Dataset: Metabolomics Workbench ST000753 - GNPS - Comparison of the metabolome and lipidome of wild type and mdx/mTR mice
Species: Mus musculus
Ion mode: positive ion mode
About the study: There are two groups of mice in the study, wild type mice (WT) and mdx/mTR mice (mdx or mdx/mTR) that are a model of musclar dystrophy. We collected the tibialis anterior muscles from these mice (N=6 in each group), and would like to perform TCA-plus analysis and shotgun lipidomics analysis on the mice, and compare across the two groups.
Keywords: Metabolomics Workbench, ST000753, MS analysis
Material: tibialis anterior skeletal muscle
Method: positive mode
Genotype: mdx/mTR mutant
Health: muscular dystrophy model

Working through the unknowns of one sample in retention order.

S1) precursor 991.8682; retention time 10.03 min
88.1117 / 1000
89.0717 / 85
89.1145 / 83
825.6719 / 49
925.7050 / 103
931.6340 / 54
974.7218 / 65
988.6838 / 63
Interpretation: Small ions: 89.0717 C3H9N2O+, 88.1117 C5H14N+. Formula: undetermined. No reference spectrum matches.

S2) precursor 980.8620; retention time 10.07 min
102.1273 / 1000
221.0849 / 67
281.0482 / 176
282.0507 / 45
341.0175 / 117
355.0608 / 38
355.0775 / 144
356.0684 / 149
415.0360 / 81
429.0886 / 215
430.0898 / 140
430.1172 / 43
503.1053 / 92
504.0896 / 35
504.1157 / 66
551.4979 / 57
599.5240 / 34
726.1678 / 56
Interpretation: Tentative composition C63H114NO6+. Confidence 0.64.

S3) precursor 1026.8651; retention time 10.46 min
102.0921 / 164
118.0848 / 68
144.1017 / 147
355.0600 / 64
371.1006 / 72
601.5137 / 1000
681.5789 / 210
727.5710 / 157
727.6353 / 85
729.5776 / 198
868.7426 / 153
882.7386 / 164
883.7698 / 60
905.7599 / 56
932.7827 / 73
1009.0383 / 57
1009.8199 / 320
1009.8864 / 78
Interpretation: Tentative composition C62H117NNaO8+. This ion alone may not settle the call. Confidence 0.56.
Annotated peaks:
- 102.0921 C5H12NO+
- 144.1017 C7H14NO2+
- 601.5137 C37H70NaO4+
- 681.5789 C43H78NaO4+
- 727.5710 C43H78NNaO6+•
- 932.7827 C55H107NNaO8+ (loss of C7H10)

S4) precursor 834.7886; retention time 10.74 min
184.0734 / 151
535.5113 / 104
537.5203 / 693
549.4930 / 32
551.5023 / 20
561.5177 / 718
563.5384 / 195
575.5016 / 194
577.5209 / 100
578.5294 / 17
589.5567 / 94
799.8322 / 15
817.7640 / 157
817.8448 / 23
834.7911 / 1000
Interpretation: Composition C53H104NO5+; not identified further.

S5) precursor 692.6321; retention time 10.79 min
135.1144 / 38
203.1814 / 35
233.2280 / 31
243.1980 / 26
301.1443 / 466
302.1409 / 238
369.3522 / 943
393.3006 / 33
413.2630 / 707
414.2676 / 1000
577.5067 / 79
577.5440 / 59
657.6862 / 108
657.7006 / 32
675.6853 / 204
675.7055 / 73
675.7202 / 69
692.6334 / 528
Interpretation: Tentative composition C47H82NO2+.

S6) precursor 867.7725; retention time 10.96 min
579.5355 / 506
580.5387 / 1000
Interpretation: Tentative composition C55H104NaO5+.
Annotated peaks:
- 579.5355 C37H71O4+

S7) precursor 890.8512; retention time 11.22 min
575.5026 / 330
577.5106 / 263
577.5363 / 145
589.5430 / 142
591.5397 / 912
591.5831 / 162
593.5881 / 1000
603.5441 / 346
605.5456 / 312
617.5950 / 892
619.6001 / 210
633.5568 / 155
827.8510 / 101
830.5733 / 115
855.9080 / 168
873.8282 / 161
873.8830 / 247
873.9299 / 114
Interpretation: Tentative composition C57H112NO5+.

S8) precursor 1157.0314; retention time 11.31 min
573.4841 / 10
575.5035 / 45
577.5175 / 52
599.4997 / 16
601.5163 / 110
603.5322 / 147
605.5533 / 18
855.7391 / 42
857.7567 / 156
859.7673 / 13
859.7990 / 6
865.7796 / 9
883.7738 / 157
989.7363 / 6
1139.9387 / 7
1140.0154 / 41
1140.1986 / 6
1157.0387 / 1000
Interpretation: Tentative composition C73H136NO8+. The selected precursor is its M+2 isotope peak.

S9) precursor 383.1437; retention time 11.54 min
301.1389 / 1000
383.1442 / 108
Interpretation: Ranked ion formulas (unconfirmed): C17H23N2O8+, score 0.14. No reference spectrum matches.

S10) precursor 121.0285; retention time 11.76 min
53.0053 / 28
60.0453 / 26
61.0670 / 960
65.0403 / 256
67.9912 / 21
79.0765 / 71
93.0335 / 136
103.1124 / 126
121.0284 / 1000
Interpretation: Composition C7H5O2+; not identified further.

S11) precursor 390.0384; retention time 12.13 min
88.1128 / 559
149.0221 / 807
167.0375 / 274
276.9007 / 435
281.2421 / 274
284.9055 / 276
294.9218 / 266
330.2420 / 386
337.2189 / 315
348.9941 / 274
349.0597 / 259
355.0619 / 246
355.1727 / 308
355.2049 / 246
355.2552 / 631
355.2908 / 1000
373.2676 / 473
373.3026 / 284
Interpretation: Small ions: 88.1128 C5H14N+. Formula: undetermined. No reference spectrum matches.
